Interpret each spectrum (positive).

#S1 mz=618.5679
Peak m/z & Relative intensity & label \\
616.467 & 2 &  \\
615.461 & 2 &  \\
559.429 & 1 &  \\
395.362 & 2 &  \\
320.190 & 1 &  \\
319.191 & 3 &  \\
311.298 & 1 &  \\
309.196 & 2 &  \\
308.191 & 4 &  \\
307.189 & 12 &  \\
305.175 & 3 &  \\
285.270 & 2 &  \\
284.267 & 25 &  \\
283.264 & 100 & C18H35O2+ \\
277.138 & 2 &  \\
270.251 & 5 &  \\
269.247 & 21 & C17H33O2+ \\
263.164 & 1 &  \\
257.241 & 3 &  \\
256.236 & 6 &  \\
255.233 & 43 & C16H31O2+ \\
241.214 & 3 &  \\
233.115 & 1 &  \\
227.201 & 4 & C14H27O2+ \\
209.083 & 2 &  \\
195.123 & 2 &  \\
133.085 & 2 &  \\
89.062 & 1 &  \\
-> C36H76NO6+; most likely C36H72O6 as [M+NH4]+. No structure assigned. Estimated probability 0.76. Elutes at 9.3 min.
Structure candidates for C36H72O6 [M+NH4]+, most likely first: 2-[2-[2-(2-dodecoxyethoxy)ethoxy]ethoxy]ethyl hexadecanoate, CCCCCCCCCCCCCCCC(=O)OCCOCCOCCOCCOCCCCCCCCCCCC (26%); CCCCCCCCCCCCCCCCCCCCCCCCCCCC(=O)OCCOCCOCCOCCO (in silico) (9%); not listed (65%)

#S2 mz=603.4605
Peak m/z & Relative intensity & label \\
603.461 & 15 & C37H63O6+ precursor \\
601.439 & 4 &  \\
534.418 & 3 &  \\
533.421 & 3 &  \\
349.230 & 2 &  \\
348.224 & 6 &  \\
347.220 & 27 & C21H31O4+ \\
346.202 & 2 &  \\
345.238 & 4 &  \\
345.202 & 5 &  \\
320.196 & 4 &  \\
319.190 & 11 & C19H27O4+ \\
317.172 & 3 &  \\
316.159 & 2 &  \\
291.158 & 2 &  \\
283.263 & 2 &  \\
275.120 & 2 &  \\
255.232 & 15 & C16H31O2+ \\
253.219 & 3 &  \\
239.152 & 2 &  \\
228.205 & 9 &  \\
227.201 & 100 & C14H27O2+ \\
213.187 & 3 &  \\
199.169 & 3 &  \\
177.115 & 3 &  \\
135.137 & 2 &  \\
133.085 & 3 &  \\
89.060 & 3 &  \\
-> Tentative composition C37H63O6+. A better scan would help confirm this. Estimated probability 0.75. Elutes at 9.4 min.

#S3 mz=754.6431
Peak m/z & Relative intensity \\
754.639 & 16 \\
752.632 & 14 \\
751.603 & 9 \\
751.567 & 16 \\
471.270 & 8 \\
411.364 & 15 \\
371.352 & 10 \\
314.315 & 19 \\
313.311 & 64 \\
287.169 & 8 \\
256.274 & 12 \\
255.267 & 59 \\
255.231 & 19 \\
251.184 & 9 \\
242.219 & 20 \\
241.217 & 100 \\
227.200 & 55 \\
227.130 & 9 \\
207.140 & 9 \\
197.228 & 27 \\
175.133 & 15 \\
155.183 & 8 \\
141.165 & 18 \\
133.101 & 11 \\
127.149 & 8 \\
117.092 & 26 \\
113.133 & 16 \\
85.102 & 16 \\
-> By mass alone: 133.101 C10H13+, 127.149 C9H19+, 117.092 C6H13O2+, 113.133 C8H17+, 85.102 C6H13+. Elutes at 9.3 min.

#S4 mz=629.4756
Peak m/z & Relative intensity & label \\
629.477 & 49 & C37H66NaO6+ precursor \\
627.463 & 17 &  \\
375.248 & 7 & C21H36NaO4+ \\
348.221 & 6 &  \\
347.221 & 20 &  \\
345.206 & 20 & C21H29O4+ \\
331.230 & 4 &  \\
323.263 & 4 &  \\
318.175 & 22 &  \\
317.173 & 100 & C17H26NaO4+ \\
315.158 & 34 &  \\
313.273 & 6 & C19H37O3+ \\
307.264 & 4 & C20H35O2+ \\
303.266 & 4 &  \\
291.192 & 4 & C16H28NaO3+ \\
291.163 & 4 &  \\
283.262 & 12 & C18H35O2+ \\
281.251 & 4 &  \\
279.154 & 4 &  \\
261.147 & 4 & C14H22NaO3+ \\
254.216 & 10 &  \\
253.216 & 38 & C16H29O2+ \\
239.127 & 4 &  \\
225.183 & 8 & C12H26NaO2+ \\
215.146 & 4 &  \\
185.159 & 5 &  \\
111.080 & 5 & C7H11O+ \\
109.100 & 4 &  \\
-> Tentative composition C37H66NaO6+. Another ion of the same compound would help confirm this. Estimated probability 0.52. Elutes at 9.5 min.

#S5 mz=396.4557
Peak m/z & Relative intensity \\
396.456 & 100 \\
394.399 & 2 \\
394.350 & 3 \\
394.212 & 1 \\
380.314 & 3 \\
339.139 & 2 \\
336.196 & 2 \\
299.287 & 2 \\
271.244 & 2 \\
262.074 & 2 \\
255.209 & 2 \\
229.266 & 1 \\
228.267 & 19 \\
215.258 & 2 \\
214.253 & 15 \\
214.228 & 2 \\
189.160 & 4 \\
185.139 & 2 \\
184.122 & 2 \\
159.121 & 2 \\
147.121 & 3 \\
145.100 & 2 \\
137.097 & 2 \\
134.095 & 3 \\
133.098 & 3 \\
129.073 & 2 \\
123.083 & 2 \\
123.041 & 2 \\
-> Tentative composition C27H58N+. Elutes at 9.0 min.

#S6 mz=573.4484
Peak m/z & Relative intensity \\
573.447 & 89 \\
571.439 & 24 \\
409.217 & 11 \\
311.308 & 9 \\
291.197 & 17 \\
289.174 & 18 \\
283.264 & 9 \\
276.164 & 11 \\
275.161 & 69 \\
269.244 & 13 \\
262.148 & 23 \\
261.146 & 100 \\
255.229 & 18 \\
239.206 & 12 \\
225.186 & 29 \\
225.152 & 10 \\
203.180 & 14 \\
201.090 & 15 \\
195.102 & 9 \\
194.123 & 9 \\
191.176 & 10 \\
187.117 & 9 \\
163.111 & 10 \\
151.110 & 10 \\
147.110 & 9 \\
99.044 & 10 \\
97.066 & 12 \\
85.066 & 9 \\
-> No annotation. Elutes at 9.3 min.

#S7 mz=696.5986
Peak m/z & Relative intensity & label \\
696.598 & 28 & C38H82NO9+ precursor \\
694.524 & 23 &  \\
693.544 & 45 &  \\
377.234 & 69 &  \\
360.225 & 20 &  \\
359.223 & 36 &  \\
345.205 & 18 &  \\
314.312 & 19 &  \\
313.310 & 100 & C20H41O2+ \\
310.282 & 18 &  \\
309.278 & 28 & C20H37O2+ \\
283.263 & 17 & C18H35O2+ \\
279.160 & 19 & C16H23O4+ \\
256.272 & 31 &  \\
255.270 & 91 & C17H35O+ \\
251.187 & 19 & C12H27O5+ \\
245.155 & 18 & C16H21O2+ \\
227.202 & 20 & C14H27O2+ \\
197.227 & 56 & C14H29+ \\
183.103 & 19 & C10H15O3+ \\
175.136 & 24 & C12H17N+• \\
163.112 & 21 & C11H15O+ \\
155.182 & 18 &  \\
151.112 & 18 & C10H15O+ \\
145.101 & 21 & C11H13+ \\
141.166 & 20 &  \\
117.092 & 34 & C6H13O2+ \\
85.102 & 16 &  \\
-> Tentative composition C38H82NO9+. A better scan would help confirm this. Estimated probability 0.89. Elutes at 9.1 min.

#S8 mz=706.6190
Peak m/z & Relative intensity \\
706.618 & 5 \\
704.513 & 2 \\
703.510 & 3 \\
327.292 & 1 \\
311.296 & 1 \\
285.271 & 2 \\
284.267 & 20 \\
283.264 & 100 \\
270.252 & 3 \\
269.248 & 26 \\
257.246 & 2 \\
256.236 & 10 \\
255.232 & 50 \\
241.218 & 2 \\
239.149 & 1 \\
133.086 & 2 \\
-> Ranked ion formulas (unconfirmed): C40H84NO8+, score 0.68. If C40H84NO8+: fragments: 283.264 C18H35O2+, 269.248 C17H33O2+, 255.232 C16H31O2+. Elutes at 9.0 min.

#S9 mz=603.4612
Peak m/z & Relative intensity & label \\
603.460 & 30 & C37H63O6+ precursor \\
601.509 & 2 &  \\
601.456 & 1 &  \\
359.221 & 1 &  \\
349.230 & 2 &  \\
348.224 & 15 &  \\
347.308 & 1 &  \\
347.221 & 100 & C21H31O4+ \\
346.173 & 1 &  \\
323.338 & 1 &  \\
318.224 & 1 &  \\
317.226 & 1 &  \\
299.209 & 2 &  \\
291.192 & 2 &  \\
291.161 & 5 &  \\
289.168 & 2 &  \\
277.146 & 2 &  \\
273.147 & 2 &  \\
265.146 & 2 &  \\
261.150 & 5 & C16H21O3+ \\
259.156 & 1 &  \\
255.233 & 1 &  \\
227.202 & 2 &  \\
209.119 & 1 &  \\
181.125 & 1 &  \\
159.138 & 1 &  \\
149.102 & 2 &  \\
107.069 & 1 &  \\
-> Tentative composition C37H63O6+. A better scan would help confirm this. Estimated probability 0.79. Elutes at 9.5 min.

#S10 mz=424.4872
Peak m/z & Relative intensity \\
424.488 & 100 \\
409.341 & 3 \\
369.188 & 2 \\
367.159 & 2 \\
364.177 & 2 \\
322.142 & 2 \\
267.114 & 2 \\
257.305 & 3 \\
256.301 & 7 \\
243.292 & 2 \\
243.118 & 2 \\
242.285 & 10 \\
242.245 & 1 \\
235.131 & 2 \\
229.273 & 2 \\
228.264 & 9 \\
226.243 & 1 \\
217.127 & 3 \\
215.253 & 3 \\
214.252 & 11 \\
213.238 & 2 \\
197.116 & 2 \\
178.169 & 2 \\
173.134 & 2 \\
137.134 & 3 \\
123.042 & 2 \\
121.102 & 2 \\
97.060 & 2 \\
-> Composition C29H62N+; not identified further. Elutes at 8.9 min.

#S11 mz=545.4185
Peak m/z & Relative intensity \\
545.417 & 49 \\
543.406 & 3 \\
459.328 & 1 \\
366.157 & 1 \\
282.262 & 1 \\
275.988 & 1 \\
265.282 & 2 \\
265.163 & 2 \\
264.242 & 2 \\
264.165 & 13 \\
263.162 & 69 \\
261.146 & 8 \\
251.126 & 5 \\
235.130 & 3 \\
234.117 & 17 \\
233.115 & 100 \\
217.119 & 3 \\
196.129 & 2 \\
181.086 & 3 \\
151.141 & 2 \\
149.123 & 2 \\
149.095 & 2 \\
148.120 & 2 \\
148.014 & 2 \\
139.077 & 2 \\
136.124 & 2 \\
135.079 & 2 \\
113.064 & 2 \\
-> Tentative composition C34H57O5+. A better scan would help confirm this. Elutes at 9.1 min.

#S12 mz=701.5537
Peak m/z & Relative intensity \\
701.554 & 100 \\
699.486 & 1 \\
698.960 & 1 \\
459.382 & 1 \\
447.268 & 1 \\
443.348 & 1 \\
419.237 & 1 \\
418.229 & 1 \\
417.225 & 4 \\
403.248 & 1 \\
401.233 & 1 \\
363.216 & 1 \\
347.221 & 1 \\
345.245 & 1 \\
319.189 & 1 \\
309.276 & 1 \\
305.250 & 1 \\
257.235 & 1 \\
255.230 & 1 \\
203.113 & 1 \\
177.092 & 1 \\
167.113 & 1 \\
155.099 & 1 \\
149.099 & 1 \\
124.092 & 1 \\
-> Tentative composition C38H78NaO9+. Another ion of the same compound would help confirm this. Elutes at 9.1 min.

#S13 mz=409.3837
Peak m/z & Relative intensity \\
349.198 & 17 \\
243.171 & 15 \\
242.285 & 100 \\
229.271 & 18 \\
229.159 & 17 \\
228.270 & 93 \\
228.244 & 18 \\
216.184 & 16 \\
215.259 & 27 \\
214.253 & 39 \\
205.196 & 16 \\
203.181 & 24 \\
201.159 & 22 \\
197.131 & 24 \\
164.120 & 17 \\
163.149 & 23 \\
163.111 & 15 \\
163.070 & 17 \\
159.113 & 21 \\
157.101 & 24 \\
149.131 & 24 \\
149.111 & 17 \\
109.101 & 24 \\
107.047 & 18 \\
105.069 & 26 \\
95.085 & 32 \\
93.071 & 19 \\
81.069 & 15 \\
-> Tentative composition C30H49+. A better scan would help confirm this. Some main peaks are unassigned, so the spectrum may be mixed. Elutes at 9.1 min.

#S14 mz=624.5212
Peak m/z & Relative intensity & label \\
624.524 & 100 & C37H70NO6+ precursor \\
622.473 & 4 &  \\
622.027 & 9 &  \\
621.487 & 3 &  \\
551.334 & 3 &  \\
455.331 & 4 &  \\
413.319 & 4 &  \\
317.171 & 3 &  \\
315.155 & 5 &  \\
295.191 & 5 & C17H27O4+ \\
283.264 & 5 & C18H35O2+ \\
277.178 & 6 & C17H25O3+ \\
255.230 & 5 &  \\
213.112 & 4 & C11H17O4+ \\
195.101 & 30 & C11H15O3+ \\
183.102 & 5 & C10H15O3+ \\
167.107 & 14 & C10H15O2+ \\
165.091 & 5 & C10H13O2+ \\
153.090 & 13 & C9H13O2+ \\
151.111 & 8 & C10H15O+ \\
149.094 & 4 &  \\
145.101 & 3 & C11H13+ \\
139.111 & 3 & C9H15O+ \\
139.075 & 3 & C8H11O2+ \\
135.117 & 4 & C10H15+ \\
133.099 & 4 &  \\
125.096 & 3 & C8H13O+ \\
111.078 & 4 &  \\
-> Tentative composition C37H70NO6+. Estimated probability 0.67. Elutes at 9.4 min.

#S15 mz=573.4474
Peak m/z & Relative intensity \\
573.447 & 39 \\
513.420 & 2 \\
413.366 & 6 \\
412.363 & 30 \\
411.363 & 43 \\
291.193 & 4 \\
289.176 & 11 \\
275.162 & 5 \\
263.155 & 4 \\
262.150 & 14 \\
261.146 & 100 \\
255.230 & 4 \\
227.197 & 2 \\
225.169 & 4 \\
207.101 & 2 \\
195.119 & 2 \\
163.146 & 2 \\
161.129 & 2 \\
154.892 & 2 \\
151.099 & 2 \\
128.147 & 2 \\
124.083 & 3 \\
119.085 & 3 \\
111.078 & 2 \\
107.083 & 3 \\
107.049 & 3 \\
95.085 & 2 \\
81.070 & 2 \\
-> Tentative composition C36H61O5+. A better scan would help confirm this. Some main peaks are unassigned, so the spectrum may be mixed. Elutes at 9.2 min.

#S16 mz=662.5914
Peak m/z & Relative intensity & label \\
662.594 & 1 & C38H80NO7+ precursor \\
660.485 & 3 &  \\
659.482 & 2 &  \\
375.218 & 1 &  \\
347.215 & 2 &  \\
285.269 & 3 &  \\
284.266 & 17 &  \\
283.263 & 100 & C18H35O2+ \\
271.253 & 1 &  \\
270.250 & 2 &  \\
269.247 & 18 & C17H33O2+ \\
256.234 & 9 &  \\
255.231 & 40 & C16H31O2+ \\
241.213 & 2 &  \\
239.148 & 2 &  \\
225.184 & 2 &  \\
177.112 & 1 &  \\
95.087 & 1 &  \\
-> Tentatively CCCCCCCCCCCCCCCC(=O)OCCOCCOCCOCCOCCOCCCCCCCCCCCC or a related isomer (C38H76O7, [M+NH4]+). Estimated probability 0.53. Elutes at 9.2 min.

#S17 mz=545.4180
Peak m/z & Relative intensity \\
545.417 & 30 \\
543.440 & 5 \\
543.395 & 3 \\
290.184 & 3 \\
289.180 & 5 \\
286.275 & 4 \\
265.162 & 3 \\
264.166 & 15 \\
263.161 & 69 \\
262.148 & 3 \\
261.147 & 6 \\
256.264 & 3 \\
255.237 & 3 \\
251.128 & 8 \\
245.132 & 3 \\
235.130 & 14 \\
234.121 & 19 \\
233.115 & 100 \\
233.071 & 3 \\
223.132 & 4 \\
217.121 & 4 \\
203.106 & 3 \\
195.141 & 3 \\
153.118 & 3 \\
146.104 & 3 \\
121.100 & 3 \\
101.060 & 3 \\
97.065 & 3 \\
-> Tentative composition C34H57O5+. A better scan would help confirm this. Elutes at 9.1 min.

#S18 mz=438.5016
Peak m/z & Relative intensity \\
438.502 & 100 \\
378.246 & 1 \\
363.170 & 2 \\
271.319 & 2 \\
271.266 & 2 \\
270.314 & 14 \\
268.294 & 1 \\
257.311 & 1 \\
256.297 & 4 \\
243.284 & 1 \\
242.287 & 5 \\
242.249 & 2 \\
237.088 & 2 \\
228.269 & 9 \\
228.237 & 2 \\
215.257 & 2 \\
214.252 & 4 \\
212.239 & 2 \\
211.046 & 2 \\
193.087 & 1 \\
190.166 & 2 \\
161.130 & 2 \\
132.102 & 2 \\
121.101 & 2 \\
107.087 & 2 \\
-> Tentative composition C30H64N+. Elutes at 9.2 min.

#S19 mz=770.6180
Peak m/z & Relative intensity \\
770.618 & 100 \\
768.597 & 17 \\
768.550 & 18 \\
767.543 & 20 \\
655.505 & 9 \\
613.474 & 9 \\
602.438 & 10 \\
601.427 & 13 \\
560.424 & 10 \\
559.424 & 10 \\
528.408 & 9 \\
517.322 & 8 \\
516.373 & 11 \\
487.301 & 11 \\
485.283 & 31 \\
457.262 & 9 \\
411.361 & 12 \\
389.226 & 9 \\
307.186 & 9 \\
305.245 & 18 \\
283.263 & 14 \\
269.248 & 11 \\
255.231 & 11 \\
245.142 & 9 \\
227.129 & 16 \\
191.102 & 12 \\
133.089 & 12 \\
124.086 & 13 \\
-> Tentative composition C44H84NO9+. A better scan would help confirm this. Elutes at 9.4 min.

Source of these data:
Source: Homo sapiens
MS platform: maXis
Run details: side: Left; method: reverse phase C18, ESI positive, maXis Impact HD; time: clinic visit; clinical group: transplant recipients, chronic illness; material: face skin swab; treatment: immunosuppressant therapy after organ transplant; extract: methanol 100%
Data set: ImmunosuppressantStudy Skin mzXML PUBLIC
